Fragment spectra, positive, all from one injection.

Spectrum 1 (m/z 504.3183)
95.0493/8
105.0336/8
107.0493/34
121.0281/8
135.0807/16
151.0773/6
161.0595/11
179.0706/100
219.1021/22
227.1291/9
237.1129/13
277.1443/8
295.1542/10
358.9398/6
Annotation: Small ions: 135.0807 C9H11O+, 107.0493 C7H7O+, 95.0493 C6H7O+. RT 285 s.

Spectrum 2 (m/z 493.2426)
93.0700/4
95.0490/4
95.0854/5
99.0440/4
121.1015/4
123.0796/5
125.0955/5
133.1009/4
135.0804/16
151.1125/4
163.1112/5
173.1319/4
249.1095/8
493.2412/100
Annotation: Small ions: 135.0804 C9H11O+, 133.1009 C10H13+, 121.1015 C9H13+, 99.0440 C5H7O2+, 95.0854 C7H11+, 95.0490 C6H7O+, 93.0700 C7H9+. RT 286 s.

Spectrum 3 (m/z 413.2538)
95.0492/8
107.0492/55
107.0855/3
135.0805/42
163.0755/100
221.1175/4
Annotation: Candidate ion formulas, none certain: C22H37O7+ (score 0.89, explains 98%). If C22H37O7+: assigned ions: 221.1175 C13H17O3+, 163.0755 C10H11O2+, 135.0805 C9H11O+, 107.0492 C7H7O+, 95.0492 C6H7O+. RT 288 s.

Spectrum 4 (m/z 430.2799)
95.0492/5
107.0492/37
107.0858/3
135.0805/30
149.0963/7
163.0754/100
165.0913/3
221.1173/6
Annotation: Tentative composition C22H40NO7+. The call may need more than this one scan. RT 288 s.
Assigned peaks: 221.1173 = C13H17O3+; 163.0754 = C10H11O2+; 149.0963 = C10H13O+; 135.0805 = C9H11O+; 107.0492 = C7H7O+; 95.0492 = C6H7O+

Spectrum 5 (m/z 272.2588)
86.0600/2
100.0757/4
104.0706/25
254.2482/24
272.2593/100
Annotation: C16H34NO2+; most likely C16H33NO2 as [M+H]+. No structure assigned. RT 290 s.
Ranked candidates for C16H33NO2 [M+H]+: 0.45 2-(Dodecyldimethylammonio)acetate, CCCCCCCCCCCC[N+](C)(C)CC(=O)[O-]; 0.06 4-dodecyl-4-oxidomorpholin-4-ium, CCCCCCCCCCCC[N+]1([O-])CCOCC1; 0.49 not listed
Assigned peaks: 272.2593 = precursor; 254.2482 = C16H32NO+ (loss of H2O); 104.0706 = C4H10NO2+; 100.0757 = C5H10NO+; 86.0600 = C4H8NO+

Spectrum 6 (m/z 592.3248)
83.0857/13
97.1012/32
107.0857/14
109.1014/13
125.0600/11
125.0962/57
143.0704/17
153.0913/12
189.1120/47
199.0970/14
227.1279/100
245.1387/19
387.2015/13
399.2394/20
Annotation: Candidate ion formulas, none certain: C28H51NO10P+ (score 0.67, explains 100%). Top candidate: [M+H]+ of C28H50NO10P. If C28H51NO10P+: fragments: 399.2394 C21H35O7+, 245.1387 C12H21O5+, 227.1279 C12H19O4+, 199.0970 C10H15O4+, 189.1120 C9H17O4+, 153.0913 C9H13O2+, 143.0704 C7H11O3+, 125.0962 C8H13O+, 125.0600 C7H9O2+, 109.1014 C8H13+, 107.0857 C8H11+, 97.1012 C7H13+, 83.0857 C6H11+. RT 293 s.

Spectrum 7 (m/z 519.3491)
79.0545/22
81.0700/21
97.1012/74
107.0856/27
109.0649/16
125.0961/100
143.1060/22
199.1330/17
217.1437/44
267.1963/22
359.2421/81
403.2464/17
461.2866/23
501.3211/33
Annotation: Small ions: 125.0961 C8H13O+, 109.0649 C7H9O+, 107.0856 C8H11+, 97.1012 C7H13+, 81.0700 C6H9+, 79.0545 C6H7+. RT 294 s.

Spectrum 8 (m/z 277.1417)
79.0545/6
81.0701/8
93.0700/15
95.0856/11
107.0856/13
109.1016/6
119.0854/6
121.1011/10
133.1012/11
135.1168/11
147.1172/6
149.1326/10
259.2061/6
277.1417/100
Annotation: C14H22NaO4+; most likely C14H22O4 as [M+Na]+. No structure assigned. A better scan would help confirm this. RT 297 s.
Assigned peaks: 277.1417 = precursor; 149.1326 = C11H17+; 147.1172 = C11H15+; 135.1168 = C10H15+; 133.1012 = C10H13+; 121.1011 = C9H13+; 119.0854 = C9H11+; 109.1016 = C8H13+; 107.0856 = C8H11+; 95.0856 = C7H11+; 93.0700 = C7H9+; 81.0701 = C6H9+; 79.0545 = C6H7+

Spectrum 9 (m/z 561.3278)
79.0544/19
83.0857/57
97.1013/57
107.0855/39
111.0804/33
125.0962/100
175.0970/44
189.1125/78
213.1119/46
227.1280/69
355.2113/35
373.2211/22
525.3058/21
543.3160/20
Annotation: Tentative composition C28H49O11+. RT 297 s.
Assigned peaks: 543.3160 = C28H47O10+ (loss of H2O); 525.3058 = C28H45O9+ (loss of 2 H2O); 373.2211 = C19H33O7+; 355.2113 = C19H31O6+; 227.1280 = C12H19O4+; 213.1119 = C11H17O4+; 189.1125 = C9H17O4+; 175.0970 = C8H15O4+; 125.0962 = C8H13O+; 111.0804 = C7H11O+; 107.0855 = C8H11+; 97.1013 = C7H13+; 83.0857 = C6H11+; 79.0544 = C6H7+

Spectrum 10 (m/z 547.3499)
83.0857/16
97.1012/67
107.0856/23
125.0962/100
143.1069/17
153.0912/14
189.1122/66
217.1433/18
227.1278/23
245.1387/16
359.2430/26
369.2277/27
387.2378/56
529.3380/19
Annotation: C28H51O10+; most likely C28H50O10 as [M+H]+. No structure assigned. RT 301 s.
Assigned peaks: 529.3380 = C28H49O9+ (loss of H2O); 387.2378 = C20H35O7+; 369.2277 = C20H33O6+; 359.2430 = C19H35O6+; 245.1387 = C12H21O5+; 227.1278 = C12H19O4+; 217.1433 = C11H21O4+; 189.1122 = C9H17O4+; 153.0912 = C9H13O2+; 143.1069 = C8H15O2+; 125.0962 = C8H13O+; 107.0856 = C8H11+; 97.1012 = C7H13+; 83.0857 = C6H11+

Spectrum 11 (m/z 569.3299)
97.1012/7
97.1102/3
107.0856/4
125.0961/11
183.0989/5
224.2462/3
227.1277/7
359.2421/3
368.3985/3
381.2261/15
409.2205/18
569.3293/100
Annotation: Tentative composition C28H50NaO10+. RT 301 s.
Assigned peaks: 569.3293 = precursor; 409.2205 = C20H34NaO7+; 359.2421 = C19H35O6+; 227.1277 = C12H19O4+; 183.0989 = C8H16NaO3+; 125.0961 = C8H13O+; 107.0856 = C8H11+; 97.1012 = C7H13+

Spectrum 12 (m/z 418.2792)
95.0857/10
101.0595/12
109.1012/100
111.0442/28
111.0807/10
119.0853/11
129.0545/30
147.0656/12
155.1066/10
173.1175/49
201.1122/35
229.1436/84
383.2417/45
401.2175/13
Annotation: Tentative composition C21H40NO7+. RT 302 s.
Assigned peaks: 383.2417 = C21H35O6+ (loss of H2O + NH3); 229.1436 = C12H21O4+; 201.1122 = C10H17O4+; 173.1175 = C9H17O3+; 155.1066 = C9H15O2+; 147.0656 = C6H11O4+; 129.0545 = C6H9O3+; 119.0853 = C9H11+; 111.0807 = C7H11O+; 111.0442 = C6H7O2+; 109.1012 = C8H13+; 101.0595 = C5H9O2+; 95.0857 = C7H11+

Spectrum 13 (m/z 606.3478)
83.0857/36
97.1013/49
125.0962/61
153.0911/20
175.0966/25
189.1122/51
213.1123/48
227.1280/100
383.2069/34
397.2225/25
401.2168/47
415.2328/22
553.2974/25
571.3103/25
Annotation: Tentative composition C29H52NO12+. RT 303 s.
Assigned peaks: 571.3103 = C29H47O11+ (loss of H2O + NH3); 415.2328 = C21H35O8+; 401.2168 = C20H33O8+; 397.2225 = C21H33O7+; 383.2069 = C20H31O7+; 227.1280 = C12H19O4+; 213.1123 = C11H17O4+; 189.1122 = C9H17O4+; 175.0966 = C8H15O4+; 153.0911 = C9H13O2+; 125.0962 = C8H13O+; 97.1013 = C7H13+; 83.0857 = C6H11+

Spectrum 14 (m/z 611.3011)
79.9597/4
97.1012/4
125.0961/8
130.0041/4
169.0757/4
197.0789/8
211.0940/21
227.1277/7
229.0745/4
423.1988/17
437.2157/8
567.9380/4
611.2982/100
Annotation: Small ions: 125.0961 C8H13O+, 97.1012 C7H13+. RT 303 s.

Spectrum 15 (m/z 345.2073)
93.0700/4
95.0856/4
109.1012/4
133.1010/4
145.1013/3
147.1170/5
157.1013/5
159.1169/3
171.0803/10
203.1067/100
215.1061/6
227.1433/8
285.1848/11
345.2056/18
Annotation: C21H29O4+; most likely C21H28O4 as [M+H]+. No structure assigned. Likely class: Prenol lipids. RT 304 s.
Ranked candidates for C21H28O4 [M+H]+: 0.28 Methyl 15-hydroxy-7-oxodehydroabietate, COC(=O)C1(C)CCCC2(C)c3ccc(C(C)(C)O)cc3C(=O)CC12; 0.10 COC(=O)C1(C)CCCC2(C)c3cc(OC)c(C(C)=O)cc3CCC12; 0.62 not listed
Assigned peaks: 345.2056 = precursor; 285.1848 = C19H25O2+ (loss of C2H4O2); 227.1433 = C16H19O+; 215.1061 = C14H15O2+; 203.1067 = C13H15O2+; 171.0803 = C12H11O+; 157.1013 = C12H13+; 147.1170 = C11H15+; 133.1010 = C10H13+; 93.0700 = C7H9+

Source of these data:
Organism listed for the study: Homo sapiens
Mass spectrometer: Q Exactive
Preparation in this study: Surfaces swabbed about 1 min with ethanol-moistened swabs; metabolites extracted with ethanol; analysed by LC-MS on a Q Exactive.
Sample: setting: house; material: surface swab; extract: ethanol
Study: Homechem LCMS data
Tags: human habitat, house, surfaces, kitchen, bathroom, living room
